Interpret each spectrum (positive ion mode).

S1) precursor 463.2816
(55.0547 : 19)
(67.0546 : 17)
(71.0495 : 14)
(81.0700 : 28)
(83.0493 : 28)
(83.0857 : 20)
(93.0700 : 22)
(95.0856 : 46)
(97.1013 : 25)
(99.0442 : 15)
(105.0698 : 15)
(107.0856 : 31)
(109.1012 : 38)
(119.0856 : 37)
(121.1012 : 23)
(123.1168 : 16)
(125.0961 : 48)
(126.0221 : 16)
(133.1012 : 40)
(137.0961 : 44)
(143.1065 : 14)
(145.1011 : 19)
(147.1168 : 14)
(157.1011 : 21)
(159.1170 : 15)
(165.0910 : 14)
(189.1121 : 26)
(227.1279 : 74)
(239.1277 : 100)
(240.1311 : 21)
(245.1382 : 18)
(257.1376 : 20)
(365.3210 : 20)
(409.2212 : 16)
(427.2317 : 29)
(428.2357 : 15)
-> Ion formula probably C28H40NaO4+. This ion alone may not settle the call. (p = 0.57). Elutes at 3.2 min.
Assigned peaks: 55.0547 = C4H7+; 67.0546 = C5H7+; 71.0495 = C4H7O+; 81.0700 = C6H9+; 83.0493 = C5H7O+; 83.0857 = C6H11+; 93.0700 = C7H9+; 95.0856 = C7H11+; 97.1013 = C7H13+; 99.0442 = C5H7O2+; 105.0698 = C8H9+; 107.0856 = C8H11+; 109.1012 = C8H13+; 119.0856 = C9H11+; 121.1012 = C9H13+; 123.1168 = C9H15+; 125.0961 = C8H13O+; 133.1012 = C10H13+; 137.0961 = C9H13O+; 143.1065 = C8H15O2+; 145.1011 = C11H13+; 147.1168 = C11H15+; 157.1011 = C12H13+; 159.1170 = C12H15+; 165.0910 = C10H13O2+; 189.1121 = C9H17O4+; 227.1279 = C12H19O4+; 239.1277 = C13H19O4+

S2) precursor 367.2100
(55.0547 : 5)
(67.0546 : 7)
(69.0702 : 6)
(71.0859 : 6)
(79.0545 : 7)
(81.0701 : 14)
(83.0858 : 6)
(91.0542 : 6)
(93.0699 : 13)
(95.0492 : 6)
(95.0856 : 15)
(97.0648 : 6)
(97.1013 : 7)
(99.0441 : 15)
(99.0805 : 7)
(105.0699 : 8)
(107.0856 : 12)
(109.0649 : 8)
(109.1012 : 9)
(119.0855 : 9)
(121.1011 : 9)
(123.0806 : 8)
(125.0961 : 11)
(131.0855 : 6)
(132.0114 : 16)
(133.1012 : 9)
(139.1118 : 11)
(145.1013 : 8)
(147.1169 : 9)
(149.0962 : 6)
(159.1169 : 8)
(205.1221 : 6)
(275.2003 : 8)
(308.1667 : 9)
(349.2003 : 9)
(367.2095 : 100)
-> Likely formula C20H30O6 ([M+H]+, ion C20H31O6+). A better scan would help confirm this. (p = 0.72). Elutes at 3.2 min.
Assigned peaks: 55.0547 = C4H7+; 67.0546 = C5H7+; 69.0702 = C5H9+; 71.0859 = C5H11+; 79.0545 = C6H7+; 81.0701 = C6H9+; 83.0858 = C6H11+; 91.0542 = C7H7+; 93.0699 = C7H9+; 95.0492 = C6H7O+; 95.0856 = C7H11+; 97.0648 = C6H9O+; 97.1013 = C7H13+; 99.0441 = C5H7O2+; 99.0805 = C6H11O+; 105.0699 = C8H9+; 107.0856 = C8H11+; 109.0649 = C7H9O+; 109.1012 = C8H13+; 119.0855 = C9H11+; 121.1011 = C9H13+; 123.0806 = C8H11O+; 125.0961 = C8H13O+; 131.0855 = C10H11+; 133.1012 = C10H13+; 139.1118 = C9H15O+; 145.1013 = C11H13+; 147.1169 = C11H15+; 149.0962 = C10H13O+; 159.1169 = C12H15+; 205.1221 = C13H17O2+ (C7H14O4 lost); 275.2003 = C18H27O2+ (C2H4O4 lost); 349.2003 = C20H29O5+ (H2O lost); 367.2095 = C20H31O6+ (precursor)

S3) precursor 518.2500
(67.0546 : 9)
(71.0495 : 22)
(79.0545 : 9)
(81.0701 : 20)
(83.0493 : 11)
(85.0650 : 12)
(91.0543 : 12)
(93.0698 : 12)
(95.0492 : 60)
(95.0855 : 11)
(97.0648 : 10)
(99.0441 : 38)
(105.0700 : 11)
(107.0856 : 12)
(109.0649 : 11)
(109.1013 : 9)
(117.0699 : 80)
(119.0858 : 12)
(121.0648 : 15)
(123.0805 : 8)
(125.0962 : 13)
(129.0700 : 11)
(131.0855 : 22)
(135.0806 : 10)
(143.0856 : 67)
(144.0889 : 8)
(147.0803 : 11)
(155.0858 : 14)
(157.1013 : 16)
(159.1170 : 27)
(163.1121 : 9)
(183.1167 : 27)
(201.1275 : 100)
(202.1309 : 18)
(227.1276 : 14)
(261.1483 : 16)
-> Fragments with one fitting formula: 159.1170 C12H15+, 157.1013 C12H13+, 155.0858 C12H11+, 143.0856 C11H11+, 131.0855 C10H11+, 129.0700 C10H9+, 119.0858 C9H11+, 117.0699 C9H9+, 109.1013 C8H13+, 107.0856 C8H11+, 105.0700 C8H9+, 95.0855 C7H11+, 93.0698 C7H9+, 91.0543 C7H7+, 81.0701 C6H9+, 79.0545 C6H7+, 71.0495 C4H7O+, 67.0546 C5H7+. Elutes at 3.2 min.

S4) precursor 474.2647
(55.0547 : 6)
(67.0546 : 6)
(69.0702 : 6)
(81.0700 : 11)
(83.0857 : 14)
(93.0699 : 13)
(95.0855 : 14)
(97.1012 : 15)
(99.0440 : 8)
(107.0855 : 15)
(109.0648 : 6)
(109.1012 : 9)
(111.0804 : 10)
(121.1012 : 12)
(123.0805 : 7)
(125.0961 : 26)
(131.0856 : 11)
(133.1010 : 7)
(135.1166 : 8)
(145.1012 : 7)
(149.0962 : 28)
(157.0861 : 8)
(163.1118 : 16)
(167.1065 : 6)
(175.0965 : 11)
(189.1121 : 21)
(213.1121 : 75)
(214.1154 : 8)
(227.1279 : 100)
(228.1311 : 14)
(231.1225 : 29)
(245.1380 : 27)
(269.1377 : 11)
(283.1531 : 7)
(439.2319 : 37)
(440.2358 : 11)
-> Fragments with one fitting formula: 145.1012 C11H13+, 135.1166 C10H15+, 133.1010 C10H13+, 131.0856 C10H11+, 121.1012 C9H13+, 109.1012 C8H13+, 107.0855 C8H11+, 97.1012 C7H13+, 95.0855 C7H11+, 93.0699 C7H9+, 83.0857 C6H11+, 81.0700 C6H9+, 69.0702 C5H9+, 67.0546 C5H7+, 55.0547 C4H7+. Elutes at 3.2 min.

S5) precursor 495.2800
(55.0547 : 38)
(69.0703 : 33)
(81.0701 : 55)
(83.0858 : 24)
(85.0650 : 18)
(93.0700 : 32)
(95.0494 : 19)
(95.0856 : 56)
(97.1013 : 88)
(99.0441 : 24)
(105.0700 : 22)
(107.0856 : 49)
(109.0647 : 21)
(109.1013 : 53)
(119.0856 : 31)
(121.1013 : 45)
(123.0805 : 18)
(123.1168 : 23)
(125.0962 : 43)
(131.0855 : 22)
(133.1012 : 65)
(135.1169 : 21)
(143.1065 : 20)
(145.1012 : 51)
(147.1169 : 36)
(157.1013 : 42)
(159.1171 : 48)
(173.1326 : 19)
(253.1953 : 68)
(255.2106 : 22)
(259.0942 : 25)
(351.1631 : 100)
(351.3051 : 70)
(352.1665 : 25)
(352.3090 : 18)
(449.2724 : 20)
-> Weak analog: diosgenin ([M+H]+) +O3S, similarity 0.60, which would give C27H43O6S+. Tentative formulas, best first: C27H43O6S+ (96% of fragment height). Fragments with one fitting formula: 173.1326 C13H17+, 159.1171 C12H15+, 157.1013 C12H13+, 147.1169 C11H15+, 145.1012 C11H13+, 135.1169 C10H15+, 133.1012 C10H13+, 131.0855 C10H11+, 123.1168 C9H15+, 121.1013 C9H13+, 119.0856 C9H11+, 109.1013 C8H13+, 107.0856 C8H11+, 105.0700 C8H9+, 97.1013 C7H13+, 95.0856 C7H11+, 93.0700 C7H9+, 83.0858 C6H11+, 81.0701 C6H9+, 69.0703 C5H9+, 55.0547 C4H7+. Elutes at 3.1 min.

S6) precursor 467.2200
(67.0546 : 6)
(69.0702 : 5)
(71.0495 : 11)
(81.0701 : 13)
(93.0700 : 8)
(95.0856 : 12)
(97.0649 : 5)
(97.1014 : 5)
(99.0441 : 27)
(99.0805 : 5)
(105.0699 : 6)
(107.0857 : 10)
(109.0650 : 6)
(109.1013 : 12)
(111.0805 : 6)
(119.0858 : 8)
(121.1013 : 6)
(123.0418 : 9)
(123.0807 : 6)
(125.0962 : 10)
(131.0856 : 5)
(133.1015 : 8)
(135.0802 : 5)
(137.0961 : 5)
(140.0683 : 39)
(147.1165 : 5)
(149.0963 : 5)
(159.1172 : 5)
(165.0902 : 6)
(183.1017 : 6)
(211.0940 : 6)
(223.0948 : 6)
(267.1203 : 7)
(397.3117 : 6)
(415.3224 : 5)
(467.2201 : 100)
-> Fragments with one fitting formula: 159.1172 C12H15+, 147.1165 C11H15+, 133.1015 C10H13+, 131.0856 C10H11+, 121.1013 C9H13+, 119.0858 C9H11+, 109.1013 C8H13+, 107.0857 C8H11+, 105.0699 C8H9+, 97.1014 C7H13+, 95.0856 C7H11+, 93.0700 C7H9+, 81.0701 C6H9+, 71.0495 C4H7O+, 69.0702 C5H9+, 67.0546 C5H7+. Elutes at 3.1 min.

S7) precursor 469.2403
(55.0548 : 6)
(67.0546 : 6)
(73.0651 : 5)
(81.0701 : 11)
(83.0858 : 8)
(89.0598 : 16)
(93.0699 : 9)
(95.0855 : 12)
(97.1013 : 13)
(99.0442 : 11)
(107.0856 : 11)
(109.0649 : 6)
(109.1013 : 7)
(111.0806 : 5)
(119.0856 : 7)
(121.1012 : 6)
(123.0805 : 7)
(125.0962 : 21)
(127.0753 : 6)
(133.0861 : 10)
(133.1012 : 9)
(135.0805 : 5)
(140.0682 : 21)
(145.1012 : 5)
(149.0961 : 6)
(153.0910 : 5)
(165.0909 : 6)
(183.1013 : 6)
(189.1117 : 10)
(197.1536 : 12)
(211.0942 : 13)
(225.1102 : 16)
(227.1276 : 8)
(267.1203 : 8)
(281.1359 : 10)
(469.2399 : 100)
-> Likely formula C22H38O9 ([M+Na]+, ion C22H38NaO9+). A better scan would help confirm this. (p = 0.85). Elutes at 3.2 min.
Assigned peaks: 55.0548 = C4H7+; 67.0546 = C5H7+; 73.0651 = C4H9O+; 81.0701 = C6H9+; 83.0858 = C6H11+; 89.0598 = C4H9O2+; 93.0699 = C7H9+; 95.0855 = C7H11+; 97.1013 = C7H13+; 99.0442 = C5H7O2+; 107.0856 = C8H11+; 109.0649 = C7H9O+; 109.1013 = C8H13+; 111.0806 = C7H11O+; 119.0856 = C9H11+; 121.1012 = C9H13+; 123.0805 = C8H11O+; 125.0962 = C8H13O+; 127.0753 = C7H11O2+; 133.0861 = C6H13O3+; 133.1012 = C10H13+; 135.0805 = C9H11O+; 145.1012 = C11H13+; 149.0961 = C10H13O+; 153.0910 = C9H13O2+; 165.0909 = C10H13O2+; 183.1013 = C10H15O3+; 189.1117 = C9H17O4+; 197.1536 = C12H21O2+; 211.0942 = C9H16NaO4+; 225.1102 = C10H18NaO4+; 227.1276 = C12H19O4+; 267.1203 = C12H20NaO5+; 281.1359 = C13H22NaO5+ (C9H16O4 lost); 469.2399 = C22H38NaO9+ (precursor)

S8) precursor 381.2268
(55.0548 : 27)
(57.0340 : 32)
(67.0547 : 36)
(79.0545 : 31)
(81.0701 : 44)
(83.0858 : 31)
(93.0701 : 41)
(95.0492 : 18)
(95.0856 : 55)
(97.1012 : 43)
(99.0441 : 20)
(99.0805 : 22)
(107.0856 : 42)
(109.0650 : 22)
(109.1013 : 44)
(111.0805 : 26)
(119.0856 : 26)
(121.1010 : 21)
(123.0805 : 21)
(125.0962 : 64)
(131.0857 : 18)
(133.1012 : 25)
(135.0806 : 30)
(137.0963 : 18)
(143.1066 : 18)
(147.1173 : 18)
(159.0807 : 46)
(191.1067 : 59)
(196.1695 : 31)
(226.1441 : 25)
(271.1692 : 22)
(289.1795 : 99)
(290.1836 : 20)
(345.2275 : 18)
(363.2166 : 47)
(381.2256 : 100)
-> Tentatively the lipid MG 18:5;O2 (C21H32O6, [M+H]+). A better scan would help confirm this. (p = 0.72). Elutes at 3.2 min.
Assigned peaks: 55.0548 = C4H7+; 57.0340 = C3H5O+; 67.0547 = C5H7+; 79.0545 = C6H7+; 81.0701 = C6H9+; 83.0858 = C6H11+; 93.0701 = C7H9+; 95.0492 = C6H7O+; 95.0856 = C7H11+; 97.1012 = C7H13+; 99.0441 = C5H7O2+; 99.0805 = C6H11O+; 107.0856 = C8H11+; 109.0650 = C7H9O+; 109.1013 = C8H13+; 111.0805 = C7H11O+; 119.0856 = C9H11+; 121.1010 = C9H13+; 123.0805 = C8H11O+; 125.0962 = C8H13O+; 131.0857 = C10H11+; 133.1012 = C10H13+; 135.0806 = C9H11O+; 137.0963 = C9H13O+; 143.1066 = C8H15O2+; 147.1173 = C11H15+; 159.0807 = C11H11O+; 191.1067 = C12H15O2+ (C9H18O4 lost); 271.1692 = C18H23O2+ (C3H10O4 lost); 289.1795 = C18H25O3+ (C3H8O3 lost); 363.2166 = C21H31O5+ (H2O lost); 381.2256 = C21H33O6+ (precursor)

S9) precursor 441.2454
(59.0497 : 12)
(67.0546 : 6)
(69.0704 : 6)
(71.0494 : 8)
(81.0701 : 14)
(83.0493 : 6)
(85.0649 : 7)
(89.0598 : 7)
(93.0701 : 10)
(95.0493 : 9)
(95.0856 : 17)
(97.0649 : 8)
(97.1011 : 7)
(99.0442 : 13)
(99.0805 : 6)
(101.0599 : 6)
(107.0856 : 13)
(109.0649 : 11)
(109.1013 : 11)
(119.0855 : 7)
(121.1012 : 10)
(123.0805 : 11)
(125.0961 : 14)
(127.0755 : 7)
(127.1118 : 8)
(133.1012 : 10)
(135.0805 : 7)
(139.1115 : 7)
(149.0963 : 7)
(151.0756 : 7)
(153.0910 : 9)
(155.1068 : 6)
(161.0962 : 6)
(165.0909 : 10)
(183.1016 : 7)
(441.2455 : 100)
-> Ion formula probably C23H37O8+. Possibly formed in the source. (p = 0.66). Elutes at 3.2 min.
Assigned peaks: 59.0497 = C3H7O+; 67.0546 = C5H7+; 69.0704 = C5H9+; 71.0494 = C4H7O+; 81.0701 = C6H9+; 83.0493 = C5H7O+; 85.0649 = C5H9O+; 89.0598 = C4H9O2+; 93.0701 = C7H9+; 95.0493 = C6H7O+; 95.0856 = C7H11+; 97.0649 = C6H9O+; 97.1011 = C7H13+; 99.0442 = C5H7O2+; 99.0805 = C6H11O+; 101.0599 = C5H9O2+; 107.0856 = C8H11+; 109.0649 = C7H9O+; 109.1013 = C8H13+; 119.0855 = C9H11+; 121.1012 = C9H13+; 123.0805 = C8H11O+; 125.0961 = C8H13O+; 127.0755 = C7H11O2+; 127.1118 = C8H15O+; 133.1012 = C10H13+; 135.0805 = C9H11O+; 139.1115 = C9H15O+; 149.0963 = C10H13O+; 151.0756 = C9H11O2+; 153.0910 = C9H13O2+; 155.1068 = C9H15O2+; 161.0962 = C11H13O+; 165.0909 = C10H13O2+; 183.1016 = C10H15O3+; 441.2455 = C23H37O8+ (precursor)

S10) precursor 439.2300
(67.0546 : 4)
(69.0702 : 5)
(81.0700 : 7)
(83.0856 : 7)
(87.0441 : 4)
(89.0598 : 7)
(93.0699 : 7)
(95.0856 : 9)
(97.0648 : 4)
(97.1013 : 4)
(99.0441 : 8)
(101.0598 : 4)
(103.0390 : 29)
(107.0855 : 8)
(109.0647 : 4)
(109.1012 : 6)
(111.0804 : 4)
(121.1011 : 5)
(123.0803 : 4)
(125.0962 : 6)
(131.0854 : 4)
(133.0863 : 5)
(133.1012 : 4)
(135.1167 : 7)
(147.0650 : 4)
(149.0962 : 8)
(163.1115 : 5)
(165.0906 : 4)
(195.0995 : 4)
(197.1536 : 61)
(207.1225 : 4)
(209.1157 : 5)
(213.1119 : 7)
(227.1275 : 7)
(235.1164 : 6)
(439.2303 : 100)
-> Likely formula C21H36O8 ([M+Na]+, ion C21H36NaO8+). A better scan would help confirm this. (p = 0.81). Elutes at 3.2 min.
Assigned peaks: 67.0546 = C5H7+; 69.0702 = C5H9+; 81.0700 = C6H9+; 83.0856 = C6H11+; 87.0441 = C4H7O2+; 89.0598 = C4H9O2+; 93.0699 = C7H9+; 95.0856 = C7H11+; 97.0648 = C6H9O+; 97.1013 = C7H13+; 99.0441 = C5H7O2+; 101.0598 = C5H9O2+; 103.0390 = C4H7O3+; 107.0855 = C8H11+; 109.0647 = C7H9O+; 109.1012 = C8H13+; 111.0804 = C7H11O+; 121.1011 = C9H13+; 123.0803 = C8H11O+; 125.0962 = C8H13O+; 131.0854 = C10H11+; 133.0863 = C6H13O3+; 133.1012 = C10H13+; 135.1167 = C10H15+; 147.0650 = C6H11O4+; 149.0962 = C10H13O+; 163.1115 = C11H15O+; 165.0906 = C10H13O2+; 195.0995 = C9H16NaO3+; 197.1536 = C12H21O2+; 207.1225 = C9H19O5+; 209.1157 = C10H18NaO3+; 213.1119 = C11H17O4+; 227.1275 = C12H19O4+; 235.1164 = C10H19O6+; 439.2303 = C21H36NaO8+ (precursor)

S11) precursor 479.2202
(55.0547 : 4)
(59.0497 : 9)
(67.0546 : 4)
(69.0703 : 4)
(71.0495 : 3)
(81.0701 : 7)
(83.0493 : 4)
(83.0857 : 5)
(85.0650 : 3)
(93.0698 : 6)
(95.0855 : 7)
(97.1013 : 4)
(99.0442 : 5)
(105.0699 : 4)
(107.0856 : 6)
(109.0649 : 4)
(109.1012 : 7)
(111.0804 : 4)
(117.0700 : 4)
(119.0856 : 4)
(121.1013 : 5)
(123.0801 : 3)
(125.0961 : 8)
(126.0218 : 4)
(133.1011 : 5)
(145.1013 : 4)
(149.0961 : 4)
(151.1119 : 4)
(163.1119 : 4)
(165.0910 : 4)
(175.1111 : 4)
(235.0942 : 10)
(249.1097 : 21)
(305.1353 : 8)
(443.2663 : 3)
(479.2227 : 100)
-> Tentative formulas, best first: C20H35N2O11+ (100% of fragment height). Fragments with one fitting formula: 145.1013 C11H13+, 133.1011 C10H13+, 121.1013 C9H13+, 119.0856 C9H11+, 117.0700 C9H9+, 109.1012 C8H13+, 107.0856 C8H11+, 105.0699 C8H9+, 97.1013 C7H13+, 95.0855 C7H11+, 93.0698 C7H9+, 83.0857 C6H11+, 81.0701 C6H9+, 69.0703 C5H9+, 67.0546 C5H7+, 59.0497 C3H7O+, 55.0547 C4H7+. Elutes at 3.2 min.

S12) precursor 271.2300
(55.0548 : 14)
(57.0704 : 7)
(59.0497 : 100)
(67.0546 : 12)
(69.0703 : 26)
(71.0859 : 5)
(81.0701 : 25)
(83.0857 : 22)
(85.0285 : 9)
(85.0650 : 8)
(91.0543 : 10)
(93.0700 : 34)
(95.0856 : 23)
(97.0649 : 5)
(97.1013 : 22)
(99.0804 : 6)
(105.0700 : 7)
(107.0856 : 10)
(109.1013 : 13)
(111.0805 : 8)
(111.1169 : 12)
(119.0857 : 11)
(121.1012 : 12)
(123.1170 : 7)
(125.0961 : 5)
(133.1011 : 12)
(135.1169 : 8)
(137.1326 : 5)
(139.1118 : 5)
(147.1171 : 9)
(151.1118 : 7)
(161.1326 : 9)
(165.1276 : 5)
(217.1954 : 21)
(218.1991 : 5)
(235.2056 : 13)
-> Fragments with one fitting formula: 71.0859 C5H11+, 69.0703 C5H9+, 67.0546 C5H7+, 59.0497 C3H7O+, 57.0704 C4H9+, 55.0548 C4H7+. Elutes at 3.2 min.

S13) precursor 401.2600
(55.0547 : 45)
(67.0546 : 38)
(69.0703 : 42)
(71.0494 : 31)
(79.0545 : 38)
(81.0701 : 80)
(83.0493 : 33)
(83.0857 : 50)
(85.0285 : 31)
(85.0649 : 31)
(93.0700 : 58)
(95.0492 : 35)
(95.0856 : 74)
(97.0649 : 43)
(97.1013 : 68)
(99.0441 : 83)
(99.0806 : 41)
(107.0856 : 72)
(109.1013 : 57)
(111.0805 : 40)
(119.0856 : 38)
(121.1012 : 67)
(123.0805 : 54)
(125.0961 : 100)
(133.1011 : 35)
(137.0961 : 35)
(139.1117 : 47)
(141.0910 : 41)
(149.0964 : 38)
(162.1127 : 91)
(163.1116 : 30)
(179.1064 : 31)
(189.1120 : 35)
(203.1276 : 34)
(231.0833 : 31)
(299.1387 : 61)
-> Fragments with one fitting formula: 133.1011 C10H13+, 121.1012 C9H13+, 119.0856 C9H11+, 109.1013 C8H13+, 107.0856 C8H11+, 97.1013 C7H13+, 95.0856 C7H11+, 93.0700 C7H9+, 85.0285 C4H5O2+, 83.0857 C6H11+, 81.0701 C6H9+, 79.0545 C6H7+, 69.0703 C5H9+, 67.0546 C5H7+, 55.0547 C4H7+. Elutes at 3.2 min.

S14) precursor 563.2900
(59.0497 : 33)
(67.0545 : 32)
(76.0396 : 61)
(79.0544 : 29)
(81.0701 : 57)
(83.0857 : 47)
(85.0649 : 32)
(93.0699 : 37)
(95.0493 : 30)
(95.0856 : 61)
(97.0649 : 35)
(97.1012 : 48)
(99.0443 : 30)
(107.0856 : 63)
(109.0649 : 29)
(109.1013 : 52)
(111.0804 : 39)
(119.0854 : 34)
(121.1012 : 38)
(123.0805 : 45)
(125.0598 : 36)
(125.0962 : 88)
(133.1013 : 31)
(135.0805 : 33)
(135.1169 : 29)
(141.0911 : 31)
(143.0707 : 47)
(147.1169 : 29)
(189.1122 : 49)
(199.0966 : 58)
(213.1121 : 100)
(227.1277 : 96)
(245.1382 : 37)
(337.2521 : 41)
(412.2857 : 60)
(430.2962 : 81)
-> Fragments with one fitting formula: 147.1169 C11H15+, 135.1169 C10H15+, 133.1013 C10H13+, 121.1012 C9H13+, 119.0854 C9H11+, 109.1013 C8H13+, 107.0856 C8H11+, 97.1012 C7H13+, 95.0856 C7H11+, 93.0699 C7H9+, 83.0857 C6H11+, 81.0701 C6H9+, 79.0544 C6H7+, 76.0396 C2H6NO2+, 67.0545 C5H7+, 59.0497 C3H7O+. Elutes at 3.2 min.

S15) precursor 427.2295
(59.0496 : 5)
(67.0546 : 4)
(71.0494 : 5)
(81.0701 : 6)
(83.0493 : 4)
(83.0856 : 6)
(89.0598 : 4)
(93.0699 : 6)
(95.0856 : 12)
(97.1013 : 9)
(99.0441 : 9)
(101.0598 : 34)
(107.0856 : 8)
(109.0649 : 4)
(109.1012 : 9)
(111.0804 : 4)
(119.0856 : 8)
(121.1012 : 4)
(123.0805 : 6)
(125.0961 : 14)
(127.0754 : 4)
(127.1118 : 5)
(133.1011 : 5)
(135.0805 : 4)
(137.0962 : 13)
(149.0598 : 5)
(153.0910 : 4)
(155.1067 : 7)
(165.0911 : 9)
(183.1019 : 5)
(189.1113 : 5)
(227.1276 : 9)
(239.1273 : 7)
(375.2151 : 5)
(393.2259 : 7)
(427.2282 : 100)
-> Ion formula probably C20H36NaO8+. This ion alone may not settle the call. (p = 0.60). Elutes at 3.2 min.
Assigned peaks: 59.0496 = C3H7O+; 67.0546 = C5H7+; 71.0494 = C4H7O+; 81.0701 = C6H9+; 83.0493 = C5H7O+; 83.0856 = C6H11+; 89.0598 = C4H9O2+; 93.0699 = C7H9+; 95.0856 = C7H11+; 97.1013 = C7H13+; 99.0441 = C5H7O2+; 101.0598 = C5H9O2+; 107.0856 = C8H11+; 109.0649 = C7H9O+; 109.1012 = C8H13+; 111.0804 = C7H11O+; 119.0856 = C9H11+; 121.1012 = C9H13+; 123.0805 = C8H11O+; 125.0961 = C8H13O+; 127.0754 = C7H11O2+; 127.1118 = C8H15O+; 133.1011 = C10H13+; 135.0805 = C9H11O+; 137.0962 = C9H13O+; 149.0598 = C9H9O2+; 153.0910 = C9H13O2+; 155.1067 = C9H15O2+; 165.0911 = C10H13O2+; 183.1019 = C10H15O3+; 189.1113 = C9H17O4+; 227.1276 = C12H19O4+; 239.1273 = C13H19O4+ (C7H17NaO4 lost); 427.2282 = C20H36NaO8+ (precursor)

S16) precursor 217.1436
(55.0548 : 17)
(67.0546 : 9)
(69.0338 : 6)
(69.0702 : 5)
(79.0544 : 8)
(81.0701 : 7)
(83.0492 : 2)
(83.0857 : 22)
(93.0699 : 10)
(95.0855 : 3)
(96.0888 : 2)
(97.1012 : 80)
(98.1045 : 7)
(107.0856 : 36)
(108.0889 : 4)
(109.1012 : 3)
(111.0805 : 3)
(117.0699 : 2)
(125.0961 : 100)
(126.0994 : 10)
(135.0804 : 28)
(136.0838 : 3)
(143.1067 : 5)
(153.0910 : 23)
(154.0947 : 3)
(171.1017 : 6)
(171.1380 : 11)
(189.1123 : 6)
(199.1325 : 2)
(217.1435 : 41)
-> Tentatively azelaic acid monoethyl ester, CCOC(=O)CCCCCCCC(=O)O (C11H20O4, [M+H]+). (p = 0.55). Elutes at 3.1 min.
Candidates for C11H20O4 [M+H]+, with the chance of each: 55% azelaic acid monoethyl ester, CCOC(=O)CCCCCCCC(=O)O; 3% Undecanedioic acid, O=C(O)CCCCCCCCCC(=O)O; 42% something else
Assigned peaks: 55.0548 = C4H7+ (C7H14O4 lost); 67.0546 = C5H7+ (C6H14O4 lost); 69.0338 = C4H5O+ (C7H16O3 lost); 69.0702 = C5H9+ (C6H12O4 lost); 79.0544 = C6H7+ (C5H14O4 lost); 81.0701 = C6H9+ (C5H12O4 lost); 83.0857 = C6H11+ (C5H10O4 lost); 93.0699 = C7H9+ (C4H12O4 lost); 97.1012 = C7H13+ (C4H8O4 lost); 107.0856 = C8H11+ (C3H10O4 lost); 125.0961 = C8H13O+ (C3H8O3 lost); 135.0804 = C9H11O+ (C2H10O3 lost); 143.1067 = C8H15O2+ (C3H6O2 lost); 153.0910 = C9H13O2+ (C2H8O2 lost); 171.1017 = C9H15O3+ (C2H6O lost); 171.1380 = C10H19O2+ (CH2O2 lost); 189.1123 = C9H17O4+ (C2H4 lost); 217.1435 = C11H21O4+ (precursor)

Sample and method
Sample origin: Homo sapiens
MS platform: Q Exactive
This injection: method: C18 reverse phase, positive ESI, Q Exactive; material: feces; extract: ethanol-water (9:1); time: day 5
MassIVE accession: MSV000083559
